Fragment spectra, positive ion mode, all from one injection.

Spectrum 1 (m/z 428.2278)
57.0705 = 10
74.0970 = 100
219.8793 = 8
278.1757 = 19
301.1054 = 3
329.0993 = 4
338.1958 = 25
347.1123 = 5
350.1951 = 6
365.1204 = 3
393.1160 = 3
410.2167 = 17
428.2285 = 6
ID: Ion formula probably C21H34NO8+. Confidence 0.61. RT 180 s.
Peaks: 57.0705: C4H9+; 74.0970: C4H12N+; 278.1757: C16H24NO3+; 338.1958: C18H28NO5+ (C3H6O3 lost); 428.2285: C21H34NO8+ (precursor)

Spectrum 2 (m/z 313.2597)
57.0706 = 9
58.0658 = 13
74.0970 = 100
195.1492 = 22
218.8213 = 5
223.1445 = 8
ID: By mass alone: 74.0970 C4H12N+. Tentative formulas, best first: C16H33N4O2+, score 0.18. RT 180 s.

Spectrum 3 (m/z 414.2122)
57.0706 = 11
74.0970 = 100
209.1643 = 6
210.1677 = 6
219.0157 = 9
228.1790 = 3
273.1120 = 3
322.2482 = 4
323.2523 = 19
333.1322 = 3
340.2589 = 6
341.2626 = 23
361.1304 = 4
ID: Ion formula probably C20H32NO8+. Confidence 0.51. RT 181 s.
Peaks: 57.0706: C4H9+; 74.0970: C4H12N+

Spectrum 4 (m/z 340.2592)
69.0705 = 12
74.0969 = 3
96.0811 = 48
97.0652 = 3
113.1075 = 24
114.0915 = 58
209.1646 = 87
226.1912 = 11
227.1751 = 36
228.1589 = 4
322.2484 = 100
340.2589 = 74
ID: Composition C18H34N3O3+; not identified further. Class: Lactams. Confidence 0.99. RT 184 s.
Peaks: 69.0705: C5H9+; 96.0811: C6H10N+; 113.1075: C6H13N2+; 114.0915: C6H12NO+; 209.1646: C12H21N2O+; 226.1912: C12H24N3O+; 227.1751: C12H23N2O2+; 340.2589: C18H34N3O3+ (precursor)

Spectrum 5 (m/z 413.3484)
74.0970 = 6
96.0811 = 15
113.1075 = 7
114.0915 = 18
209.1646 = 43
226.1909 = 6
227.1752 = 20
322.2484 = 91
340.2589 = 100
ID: By mass alone: 114.0915 C6H12NO+, 113.1075 C6H13N2+, 96.0811 C6H10N+, 74.0970 C4H12N+. RT 184 s.

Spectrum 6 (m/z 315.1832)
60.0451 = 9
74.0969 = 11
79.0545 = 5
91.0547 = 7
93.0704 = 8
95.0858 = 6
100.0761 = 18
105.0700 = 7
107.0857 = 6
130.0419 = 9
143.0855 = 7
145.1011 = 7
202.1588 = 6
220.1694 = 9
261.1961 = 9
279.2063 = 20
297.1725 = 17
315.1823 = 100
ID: Mass differences fit H2O to 297.1725, HCl to 279.2063. By mass alone: 145.1011 C11H13+, 143.0855 C11H11+, 107.0857 C8H11+, 105.0700 C8H9+, 100.0761 C5H10NO+, 95.0858 C7H11+, 93.0704 C7H9+, 91.0547 C7H7+, 79.0545 C6H7+, 74.0969 C4H12N+. Commonly read as 91.0547 (benzyl or tropylium), though other structures fit. RT 184 s.

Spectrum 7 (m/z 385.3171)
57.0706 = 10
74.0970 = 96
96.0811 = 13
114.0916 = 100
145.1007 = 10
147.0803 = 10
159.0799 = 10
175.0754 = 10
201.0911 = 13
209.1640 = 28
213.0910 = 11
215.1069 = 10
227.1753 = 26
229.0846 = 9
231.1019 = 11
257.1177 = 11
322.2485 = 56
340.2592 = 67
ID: Mass differences fit C2H7N to 340.2592. By mass alone: 147.0803 C10H11O+, 114.0916 C6H12NO+, 96.0811 C6H10N+, 74.0970 C4H12N+. Tentative formulas, best first: C20H41N4O3+, score 0.16. RT 184 s.

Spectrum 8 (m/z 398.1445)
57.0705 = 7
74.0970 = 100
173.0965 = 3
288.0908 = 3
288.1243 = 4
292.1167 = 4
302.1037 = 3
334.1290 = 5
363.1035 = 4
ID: Ion formula probably C18H24NO9+. This scan alone may not settle the call. Confidence 0.77. RT 185 s.
Peaks: 57.0705: C4H9+; 334.1290: C17H20NO6+ (CH2O2 + H2O lost)

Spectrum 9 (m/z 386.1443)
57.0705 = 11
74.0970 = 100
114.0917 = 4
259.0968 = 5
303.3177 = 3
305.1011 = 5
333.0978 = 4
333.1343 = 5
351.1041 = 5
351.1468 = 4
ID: Ion formula probably C17H24NO9+. This scan alone may not settle the call. Confidence 0.87. RT 185 s.
Peaks: 57.0705: C4H9+; 259.0968: C15H15O4+; 333.0978: C17H17O7+ (2 H2O + NH3 lost)

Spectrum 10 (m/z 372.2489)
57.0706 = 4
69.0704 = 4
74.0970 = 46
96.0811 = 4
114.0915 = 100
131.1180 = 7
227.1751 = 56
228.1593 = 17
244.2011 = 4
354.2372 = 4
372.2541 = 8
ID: C18H34N3O5+; most likely C18H33N3O5 as [M+H]+. No structure assigned. Confidence 0.84. RT 186 s.
Peaks: 74.0970: C4H12N+; 114.0915: C6H12NO+; 131.1180: C6H15N2O+; 227.1751: C12H23N2O2+; 228.1593: C12H22NO3+; 372.2541: C18H34N3O5+ (precursor)

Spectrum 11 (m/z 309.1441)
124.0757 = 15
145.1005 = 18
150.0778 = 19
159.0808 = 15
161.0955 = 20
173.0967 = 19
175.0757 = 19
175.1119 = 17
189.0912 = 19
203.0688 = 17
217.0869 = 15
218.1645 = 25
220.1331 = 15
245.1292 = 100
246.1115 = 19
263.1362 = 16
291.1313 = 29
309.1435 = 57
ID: Composition C15H21N2O5+; not identified further. This scan alone may not settle the call. Confidence 0.97. RT 186 s.
Peaks: 124.0757: C7H10NO+; 145.1005: C11H13+; 159.0808: C11H11O+; 161.0955: C11H13O+; 173.0967: C12H13O+; 175.0757: C11H11O2+; 175.1119: C12H15O+; 189.0912: C12H13O2+; 217.0869: C13H13O3+ (C2H8N2O2 lost); 220.1331: C13H18NO2+ (C2H3NO3 lost); 245.1292: C14H17N2O2+ (CH2O2 + H2O lost); 309.1435: C15H21N2O5+ (precursor)

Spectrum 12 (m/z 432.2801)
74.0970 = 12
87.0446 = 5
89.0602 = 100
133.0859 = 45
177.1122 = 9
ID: [M+NH4]+ of C18H38O10, probably Nonaethylene glycol, OCCOCCOCCOCCOCCOCCOCCOCCOCCO. Confidence 0.87. RT 187 s.
Peaks: 87.0446: C4H7O2+; 89.0602: C4H9O2+ from *CCOCCO; 133.0859: C6H13O3+ from *CCOCCOCCO; 177.1122: C8H17O4+ from *CCOCCOCCOCCO
Possible structures for C18H38O10 [M+NH4]+ (probability): 87% Nonaethylene glycol, OCCOCCOCCOCCOCCOCCOCCOCCOCCO; 13% not listed

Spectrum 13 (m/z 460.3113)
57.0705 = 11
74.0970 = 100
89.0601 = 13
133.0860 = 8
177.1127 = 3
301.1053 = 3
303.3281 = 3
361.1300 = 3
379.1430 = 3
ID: By mass alone: 133.0860 C6H13O3+, 89.0601 C4H9O2+, 74.0970 C4H12N+. RT 187 s.

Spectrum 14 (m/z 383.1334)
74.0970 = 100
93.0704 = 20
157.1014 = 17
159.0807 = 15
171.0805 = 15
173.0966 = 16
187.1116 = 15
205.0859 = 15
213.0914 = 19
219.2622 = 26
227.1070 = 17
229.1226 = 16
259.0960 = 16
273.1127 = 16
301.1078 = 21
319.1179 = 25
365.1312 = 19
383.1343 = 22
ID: C18H23O9+; most likely C18H22O9 as [M+H]+. No structure assigned. Confidence 0.92. RT 187 s.
Peaks: 93.0704: C7H9+; 157.1014: C12H13+; 159.0807: C11H11O+; 171.0805: C12H11O+; 173.0966: C12H13O+; 187.1116: C13H15O+; 205.0859: C12H13O3+; 213.0914: C14H13O2+; 227.1070: C15H15O2+; 229.1226: C15H17O2+; 259.0960: C15H15O4+; 273.1127: C16H17O4+; 301.1078: C17H17O5+ (CH6O4 lost); 319.1179: C17H19O6+ (CH2O2 + H2O lost); 383.1343: C18H23O9+ (precursor)

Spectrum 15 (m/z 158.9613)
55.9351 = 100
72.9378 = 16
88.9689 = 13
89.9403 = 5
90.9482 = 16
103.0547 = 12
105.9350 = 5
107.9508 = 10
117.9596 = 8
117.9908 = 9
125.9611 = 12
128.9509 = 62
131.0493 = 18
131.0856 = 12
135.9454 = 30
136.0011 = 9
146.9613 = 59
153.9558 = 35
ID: Likely inorganic or metal-containing ion. Confidence 0.80. RT 188 s.

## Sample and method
Source given for the study: environmental samples
Acquired on: Q Exactive
Method: LC-MS/MS positive mode, Q Exactive
Material: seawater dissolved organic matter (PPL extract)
Setting: shipboard incubation experiment
Title: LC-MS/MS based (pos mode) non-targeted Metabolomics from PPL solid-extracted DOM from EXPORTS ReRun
Keywords: dom, EXPORTS, Marine Metabolomics
Accession: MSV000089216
